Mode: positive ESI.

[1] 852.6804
86.099 12
146.981 8
184.072 100 C9H12O4+•
185.074 8
203.128 9 C10H19O4+
283.271 8
359.025 7
511.177 8
547.119 7
556.880 9
587.515 9 C35H72O4P+
593.354 9
733.492 7
768.700 8 C47H95NO4P+ (loss of C3O3)
789.588 10
792.491 10
792.587 9
794.596 11
796.611 8
849.652 9
850.663 12
852.688 10 precursor
What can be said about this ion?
Ion formula probably C50H95NO7P+. tR 3.0 min.

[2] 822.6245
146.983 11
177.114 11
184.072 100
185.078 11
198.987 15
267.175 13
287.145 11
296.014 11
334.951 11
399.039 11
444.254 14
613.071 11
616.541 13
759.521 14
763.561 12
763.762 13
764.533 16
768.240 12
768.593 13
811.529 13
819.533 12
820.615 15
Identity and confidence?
Losses from the precursor: 3 H2O to 768.593. tR 3.5 min.

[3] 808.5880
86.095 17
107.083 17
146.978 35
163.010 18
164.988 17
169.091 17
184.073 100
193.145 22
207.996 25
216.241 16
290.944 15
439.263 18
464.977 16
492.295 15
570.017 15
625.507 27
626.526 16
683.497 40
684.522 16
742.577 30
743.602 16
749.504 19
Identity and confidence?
Tentatively the lipid PC 38:4;O (C46H84NO9P, [M+H-H2O]+). tR 3.7 min.

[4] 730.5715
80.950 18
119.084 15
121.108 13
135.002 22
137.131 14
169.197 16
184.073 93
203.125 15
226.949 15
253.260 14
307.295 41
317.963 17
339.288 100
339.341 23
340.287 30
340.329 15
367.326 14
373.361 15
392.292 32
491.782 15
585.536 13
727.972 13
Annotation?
Ion formula probably C41H81NO7P+. Some main peaks are unassigned, so the spectrum may be mixed. tR 4.1 min.

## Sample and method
Acquired on: maXis
Study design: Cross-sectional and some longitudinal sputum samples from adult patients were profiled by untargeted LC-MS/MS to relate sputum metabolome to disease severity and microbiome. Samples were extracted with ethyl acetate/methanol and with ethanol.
Run type: blank
Method: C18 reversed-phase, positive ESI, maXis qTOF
Project: Cross Sectional CF Sputum Samples
Keywords: cystic fibrosis, sputum
Accession: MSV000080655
